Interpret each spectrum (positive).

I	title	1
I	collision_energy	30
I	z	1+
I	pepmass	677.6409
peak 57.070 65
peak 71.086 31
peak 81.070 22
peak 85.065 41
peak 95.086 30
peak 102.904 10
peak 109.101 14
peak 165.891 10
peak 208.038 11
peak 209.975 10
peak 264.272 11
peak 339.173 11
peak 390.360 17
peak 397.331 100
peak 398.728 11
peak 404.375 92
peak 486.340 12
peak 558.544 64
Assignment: By mass alone: 109.101 C8H13+, 95.086 C7H11+, 85.065 C5H9O+, 81.070 C6H9+, 71.086 C5H11+, 57.070 C4H9+. Retention time: 1360 s.

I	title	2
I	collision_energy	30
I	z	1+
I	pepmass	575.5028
peak 53.053 16
peak 55.054 39 C4H7+
peak 57.070 28 C4H9+
peak 67.054 79 C5H7+
peak 67.932 19
peak 69.069 65 C5H9+
peak 71.085 24 C5H11+
peak 74.052 21
peak 81.070 81 C6H9+
peak 83.085 89 C6H11+
peak 92.011 65
peak 95.086 92 C7H11+
peak 97.101 50 C7H13+
peak 107.086 33 C8H11+
peak 109.101 41 C8H13+
peak 111.117 25 C8H15+
peak 121.101 48 C9H13+
peak 123.117 36 C9H15+
peak 135.116 58 C10H15+
peak 229.952 24
peak 575.502 100 precursor
Assignment: Ion C37H67O4+, likely [M+H-H2O]+ of C37H68O5; structure open. Class: Glycerolipids. (p = 0.89). Retention time: 1361 s.

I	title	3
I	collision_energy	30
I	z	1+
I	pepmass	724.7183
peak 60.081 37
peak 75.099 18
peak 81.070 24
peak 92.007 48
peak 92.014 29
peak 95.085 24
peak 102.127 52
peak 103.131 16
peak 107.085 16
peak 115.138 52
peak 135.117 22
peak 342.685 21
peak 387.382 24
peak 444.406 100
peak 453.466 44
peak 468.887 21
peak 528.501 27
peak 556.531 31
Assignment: By mass alone: 107.085 C8H11+, 102.127 C6H16N+, 95.085 C7H11+, 81.070 C6H9+, 60.081 C3H10N+. Retention time: 1364 s.

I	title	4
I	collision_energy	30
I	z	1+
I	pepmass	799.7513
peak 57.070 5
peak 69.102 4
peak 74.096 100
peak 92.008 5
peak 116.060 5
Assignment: By mass alone: 74.096 C4H12N+, 57.070 C4H9+. Retention time: 1366 s.

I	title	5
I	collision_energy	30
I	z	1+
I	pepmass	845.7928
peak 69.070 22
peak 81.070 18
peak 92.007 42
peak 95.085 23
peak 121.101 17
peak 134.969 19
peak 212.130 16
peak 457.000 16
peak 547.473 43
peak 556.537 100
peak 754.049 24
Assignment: By mass alone: 121.101 C9H13+, 95.085 C7H11+, 81.070 C6H9+, 69.070 C5H9+. Retention time: 1367 s.

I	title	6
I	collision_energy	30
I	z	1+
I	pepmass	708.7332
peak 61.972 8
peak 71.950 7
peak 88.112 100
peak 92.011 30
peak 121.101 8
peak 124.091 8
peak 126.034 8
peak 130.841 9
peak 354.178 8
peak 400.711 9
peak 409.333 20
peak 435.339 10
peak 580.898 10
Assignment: By mass alone: 121.101 C9H13+, 88.112 C5H14N+. The spectrum may be mixed. Retention time: 1367 s.

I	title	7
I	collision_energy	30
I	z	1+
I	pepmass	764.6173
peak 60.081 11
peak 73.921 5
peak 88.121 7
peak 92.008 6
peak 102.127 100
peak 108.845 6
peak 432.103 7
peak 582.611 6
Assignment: By mass alone: 102.127 C6H16N+, 60.081 C3H10N+. The spectrum may be mixed. Retention time: 1368 s.

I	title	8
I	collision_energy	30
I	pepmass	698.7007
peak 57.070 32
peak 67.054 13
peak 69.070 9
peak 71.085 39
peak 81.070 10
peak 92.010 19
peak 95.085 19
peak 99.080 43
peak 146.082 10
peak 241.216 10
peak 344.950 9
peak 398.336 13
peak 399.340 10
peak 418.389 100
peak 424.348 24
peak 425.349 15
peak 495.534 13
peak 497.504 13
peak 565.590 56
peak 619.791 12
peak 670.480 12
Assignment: Candidate ion formulas, none certain: C44H92NO4+ (64% of fragment height). Under C44H92NO4+: peaks explained: 565.590 C38H77O2+, 418.389 C24H52NO4+, 241.216 C15H29O2+, 99.080 C6H11O+, 95.085 C7H11+, 81.070 C6H9+, 71.085 C5H11+, 69.070 C5H9+, 67.054 C5H7+, 57.070 C4H9+. Retention time: 1368 s.

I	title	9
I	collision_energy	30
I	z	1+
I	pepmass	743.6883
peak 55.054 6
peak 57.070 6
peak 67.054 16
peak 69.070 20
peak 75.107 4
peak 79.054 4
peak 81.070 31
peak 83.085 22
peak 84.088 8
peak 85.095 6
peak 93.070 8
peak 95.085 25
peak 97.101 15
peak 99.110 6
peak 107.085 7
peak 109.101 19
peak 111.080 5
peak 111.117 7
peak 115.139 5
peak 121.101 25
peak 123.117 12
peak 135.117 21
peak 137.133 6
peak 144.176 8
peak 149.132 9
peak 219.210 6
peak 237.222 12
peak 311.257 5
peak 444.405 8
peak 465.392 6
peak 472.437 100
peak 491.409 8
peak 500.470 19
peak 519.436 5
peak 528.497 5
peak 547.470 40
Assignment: By mass alone: 149.132 C11H17+, 137.133 C10H17+, 135.117 C10H15+, 123.117 C9H15+, 121.101 C9H13+, 111.117 C8H15+, 109.101 C8H13+, 107.085 C8H11+, 97.101 C7H13+, 95.085 C7H11+, 93.070 C7H9+, 83.085 C6H11+, 81.070 C6H9+, 69.070 C5H9+, 67.054 C5H7+, 57.070 C4H9+, 55.054 C4H7+. Retention time: 1370 s.

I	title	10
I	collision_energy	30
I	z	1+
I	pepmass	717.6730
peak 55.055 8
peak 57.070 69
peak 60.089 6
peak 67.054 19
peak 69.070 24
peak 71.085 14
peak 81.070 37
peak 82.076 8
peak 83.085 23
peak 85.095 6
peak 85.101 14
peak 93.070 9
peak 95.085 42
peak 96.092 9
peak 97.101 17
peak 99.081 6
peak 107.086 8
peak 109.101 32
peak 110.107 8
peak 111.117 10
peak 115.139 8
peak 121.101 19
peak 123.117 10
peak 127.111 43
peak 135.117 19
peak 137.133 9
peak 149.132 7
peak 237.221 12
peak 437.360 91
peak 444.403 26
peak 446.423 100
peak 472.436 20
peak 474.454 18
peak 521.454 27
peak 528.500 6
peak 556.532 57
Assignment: By mass alone: 149.132 C11H17+, 135.117 C10H15+, 127.111 C8H15O+, 123.117 C9H15+, 121.101 C9H13+, 111.117 C8H15+, 109.101 C8H13+, 99.081 C6H11O+, 97.101 C7H13+, 95.085 C7H11+, 93.070 C7H9+, 85.101 C6H13+, 83.085 C6H11+, 81.070 C6H9+, 71.085 C5H11+, 69.070 C5H9+, 67.054 C5H7+, 57.070 C4H9+, 55.055 C4H7+. Retention time: 1370 s.

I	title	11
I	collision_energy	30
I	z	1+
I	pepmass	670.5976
peak 57.070 43 C4H9+
peak 68.076 3
peak 69.070 4
peak 71.086 15 C5H11+
peak 74.096 5
peak 81.070 9 C6H9+
peak 83.085 11 C6H11+
peak 85.065 23 C5H9O+
peak 85.101 14 C6H13+
peak 92.008 11
peak 95.085 21 C7H11+
peak 97.101 5 C7H13+
peak 100.109 3
peak 109.101 12 C8H13+
peak 123.117 9 C9H15+
peak 137.132 4
peak 239.237 8 C16H31O+
peak 289.308 3
peak 383.312 4
peak 397.284 3
peak 397.329 100
peak 420.443 4
peak 551.500 29 C35H67O4+
Assignment: The ion is C40H80NO6+. Class: Glycerolipids. (p = 1.00). Retention time: 1373 s.

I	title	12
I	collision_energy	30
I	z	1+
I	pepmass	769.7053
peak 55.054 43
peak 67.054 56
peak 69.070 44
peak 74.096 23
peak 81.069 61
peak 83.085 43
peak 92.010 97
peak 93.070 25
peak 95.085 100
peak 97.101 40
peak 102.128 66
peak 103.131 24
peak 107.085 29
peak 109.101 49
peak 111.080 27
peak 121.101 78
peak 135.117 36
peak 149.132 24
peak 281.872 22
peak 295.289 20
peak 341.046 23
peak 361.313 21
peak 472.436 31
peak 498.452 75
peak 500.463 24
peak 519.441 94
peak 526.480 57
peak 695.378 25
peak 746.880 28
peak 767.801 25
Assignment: By mass alone: 149.132 C11H17+, 135.117 C10H15+, 121.101 C9H13+, 111.080 C7H11O+, 109.101 C8H13+, 107.085 C8H11+, 102.128 C6H16N+, 97.101 C7H13+, 95.085 C7H11+, 93.070 C7H9+, 83.085 C6H11+, 81.069 C6H9+, 74.096 C4H12N+, 69.070 C5H9+, 67.054 C5H7+, 55.054 C4H7+. Retention time: 1379 s.

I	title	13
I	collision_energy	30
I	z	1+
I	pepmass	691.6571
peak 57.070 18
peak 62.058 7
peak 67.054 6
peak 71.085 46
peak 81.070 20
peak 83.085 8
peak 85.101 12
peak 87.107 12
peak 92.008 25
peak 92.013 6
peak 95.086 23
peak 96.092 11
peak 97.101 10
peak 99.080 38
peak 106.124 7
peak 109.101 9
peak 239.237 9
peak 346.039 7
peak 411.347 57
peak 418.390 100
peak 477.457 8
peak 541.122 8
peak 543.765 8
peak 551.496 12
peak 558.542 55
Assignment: By mass alone: 109.101 C8H13+, 99.080 C6H11O+, 97.101 C7H13+, 95.086 C7H11+, 85.101 C6H13+, 83.085 C6H11+, 81.070 C6H9+, 71.085 C5H11+, 67.054 C5H7+, 57.070 C4H9+. Retention time: 1381 s.

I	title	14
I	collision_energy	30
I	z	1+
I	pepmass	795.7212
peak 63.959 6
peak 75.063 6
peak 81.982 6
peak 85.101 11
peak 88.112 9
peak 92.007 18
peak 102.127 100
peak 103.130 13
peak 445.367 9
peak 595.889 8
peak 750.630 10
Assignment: By mass alone: 102.127 C6H16N+, 88.112 C5H14N+, 85.101 C6H13+. Retention time: 1387 s.

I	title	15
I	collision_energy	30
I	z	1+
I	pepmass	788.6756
peak 55.054 18 C4H7+
peak 57.070 17 C4H9+
peak 67.054 56 C5H7+
peak 69.070 52 C5H9+
peak 74.096 14
peak 79.054 14 C6H7+
peak 81.070 100 C6H9+
peak 83.085 51 C6H11+
peak 85.065 10 C5H9O+
peak 88.112 47
peak 92.007 19
peak 93.070 38 C7H9+
peak 95.085 89 C7H11+
peak 97.065 12 C6H9O+
peak 97.101 31 C7H13+
peak 99.080 10 C6H11O+
peak 107.085 28 C8H11+
peak 109.101 49 C8H13+
peak 111.117 12 C8H15+
peak 121.101 68 C9H13+
peak 123.116 25 C9H15+
peak 133.101 16 C10H13+
peak 135.117 51 C10H15+
peak 137.132 14 C10H17+
peak 149.133 18 C11H17+
peak 163.148 11 C12H19+
peak 217.194 14 C16H25+
peak 237.220 15 C16H29O+
peak 283.225 20
peak 311.258 46 C19H35O3+
peak 491.405 16
peak 517.423 79 C33H57O4+
peak 519.438 100
peak 545.455 44 C35H61O4+
peak 547.469 27
peak 573.484 19
Assignment: The ion is C49H90NO6+. Class: Glycerolipids. (p = 0.99). Retention time: 1387 s.

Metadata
Organism: Mus musculus
Instrument: Thermo Q Exactive Orbitrap
Treatment: iso-FA 16:0[D7] tracer
Dose: 100 uM
Cobalamin: 500 nM
Time: 96 h
Genotype: Bckdha knockout
Strain: 3T3-L1
Material: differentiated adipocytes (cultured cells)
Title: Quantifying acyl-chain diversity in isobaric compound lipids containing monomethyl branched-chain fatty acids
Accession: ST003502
